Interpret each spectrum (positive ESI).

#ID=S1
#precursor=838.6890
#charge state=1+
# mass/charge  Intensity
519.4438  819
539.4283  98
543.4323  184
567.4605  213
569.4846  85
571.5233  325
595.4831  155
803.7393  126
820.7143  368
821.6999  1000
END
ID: Best ion formula, uncertain: C53H92NO6+. RT 25.8 min.

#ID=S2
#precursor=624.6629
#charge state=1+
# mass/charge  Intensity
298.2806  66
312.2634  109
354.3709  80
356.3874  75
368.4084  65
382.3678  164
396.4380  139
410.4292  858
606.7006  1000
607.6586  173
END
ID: Best ion formula, uncertain: C41H86NO2+. This scan alone may not settle the call. RT 25.6 min.

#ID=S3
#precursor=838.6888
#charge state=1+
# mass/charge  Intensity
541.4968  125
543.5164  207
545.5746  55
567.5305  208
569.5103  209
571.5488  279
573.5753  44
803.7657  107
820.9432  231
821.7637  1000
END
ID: Best ion formula, uncertain: C53H92NO6+. This scan alone may not settle the call. Much of the strong signal is not assigned to this ion. RT 25.6 min.

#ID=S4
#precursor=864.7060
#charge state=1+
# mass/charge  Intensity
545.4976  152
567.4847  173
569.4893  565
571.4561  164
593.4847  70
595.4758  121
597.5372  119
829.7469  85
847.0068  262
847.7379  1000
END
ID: Best ion formula, uncertain: C55H94NO6+. RT 25.8 min.

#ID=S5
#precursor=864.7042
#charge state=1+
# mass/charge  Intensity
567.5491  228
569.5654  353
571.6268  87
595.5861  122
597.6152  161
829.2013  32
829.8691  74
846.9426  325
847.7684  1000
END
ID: Best ion formula, uncertain: C55H94NO6+. Much of the strong signal is not assigned to this ion. RT 25.6 min.

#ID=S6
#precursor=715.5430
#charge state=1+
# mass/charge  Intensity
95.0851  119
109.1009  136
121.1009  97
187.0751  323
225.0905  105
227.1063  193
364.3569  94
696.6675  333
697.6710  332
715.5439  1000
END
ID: Best ion formula, uncertain: C51H71O2+. (p = 0.58). RT 25.5 min.
Peak formulas, by exact mass: 95.0851 = C7H11+ | 109.1009 = C8H13+ | 121.1009 = C9H13+ | 187.0751 = C12H11O2+ | 225.0905 = C15H13O2+ | 227.1063 = C15H15O2+ | 715.5439 = precursor

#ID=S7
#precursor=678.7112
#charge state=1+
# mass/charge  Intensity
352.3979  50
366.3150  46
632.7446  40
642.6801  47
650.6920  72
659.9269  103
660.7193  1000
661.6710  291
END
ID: Likely inorganic or metal-containing ion. (p = 0.65). RT 25.5 min.

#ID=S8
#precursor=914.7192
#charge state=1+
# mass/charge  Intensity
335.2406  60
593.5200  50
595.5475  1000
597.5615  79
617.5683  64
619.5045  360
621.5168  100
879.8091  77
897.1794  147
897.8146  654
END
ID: Best ion formula, uncertain: C59H96NO6+. RT 25.6 min.

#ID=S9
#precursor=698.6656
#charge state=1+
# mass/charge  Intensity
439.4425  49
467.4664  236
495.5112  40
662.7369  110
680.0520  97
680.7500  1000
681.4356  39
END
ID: The ion is C43H88NO5+. This scan alone may not settle the call. Much of the strong signal is not assigned to this ion. RT 25.5 min.

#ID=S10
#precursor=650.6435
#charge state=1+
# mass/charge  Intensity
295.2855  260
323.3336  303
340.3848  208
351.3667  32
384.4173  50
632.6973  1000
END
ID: Best ion formula, uncertain: C42H84NO3+. This scan alone may not settle the call. RT 25.6 min.

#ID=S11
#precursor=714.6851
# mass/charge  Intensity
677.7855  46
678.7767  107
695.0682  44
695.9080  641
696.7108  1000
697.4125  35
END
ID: Best ion formula, uncertain: C44H90NO5+. What was isolated is the M+2 isotope of that ion. RT 25.6 min.

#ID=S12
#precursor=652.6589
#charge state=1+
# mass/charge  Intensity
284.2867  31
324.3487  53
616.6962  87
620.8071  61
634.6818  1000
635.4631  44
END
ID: The ion is C42H86NO3+. This scan alone may not settle the call. Much of the strong signal is not assigned to this ion. RT 25.5 min.

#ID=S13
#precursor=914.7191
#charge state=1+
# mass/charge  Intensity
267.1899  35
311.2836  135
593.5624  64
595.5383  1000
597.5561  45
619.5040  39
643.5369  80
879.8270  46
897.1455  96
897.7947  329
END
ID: Best ion formula, uncertain: C59H96NO6+. This scan alone may not settle the call. Much of the strong signal is not assigned to this ion. RT 25.8 min.

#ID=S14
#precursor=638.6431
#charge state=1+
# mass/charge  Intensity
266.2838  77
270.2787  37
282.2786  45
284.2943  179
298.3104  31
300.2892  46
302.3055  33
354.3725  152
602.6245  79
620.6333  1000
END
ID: Probably Cer 41:0;O2, C41H83NO3, as [M+H]+. (p = 0.80). RT 25.5 min.
Peak formulas, by exact mass: 266.2838 = C18H36N+ | 282.2786 = C18H36NO+ | 284.2943 = C18H38NO+ | 300.2892 = C18H38NO2+ | 354.3725 = C23H48NO+ | 620.6333 = C41H82NO2+ loss of H2O

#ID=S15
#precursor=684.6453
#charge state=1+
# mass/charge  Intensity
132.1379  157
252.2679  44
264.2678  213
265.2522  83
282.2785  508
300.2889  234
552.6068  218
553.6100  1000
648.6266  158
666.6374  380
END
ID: The ion is C42H86NO5+. (p = 0.92). RT 25.6 min.
Peak formulas, by exact mass: 132.1379 = C7H18NO+ | 252.2679 = C17H34N+ | 264.2678 = C18H34N+ | 265.2522 = C18H33O+ | 282.2785 = C18H36NO+ | 300.2889 = C18H38NO2+ | 552.6068 = C37H78NO+ | 648.6266 = C42H82NO3+ loss of 2 H2O | 666.6374 = C42H84NO4+ loss of H2O

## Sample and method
Source given for the study: soil microbial community
Instrument: LTQ Orbitrap Velos Pro
Preparation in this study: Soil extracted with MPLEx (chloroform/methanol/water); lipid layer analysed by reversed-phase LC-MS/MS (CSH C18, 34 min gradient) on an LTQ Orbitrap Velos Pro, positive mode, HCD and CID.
Sample: material: arid grassland soil; method: LC-MS/MS positive mode, reversed-phase lipidomics; time: 180 min after wet-up; treatment: rewetting with water to 19% gravimetric water
Title: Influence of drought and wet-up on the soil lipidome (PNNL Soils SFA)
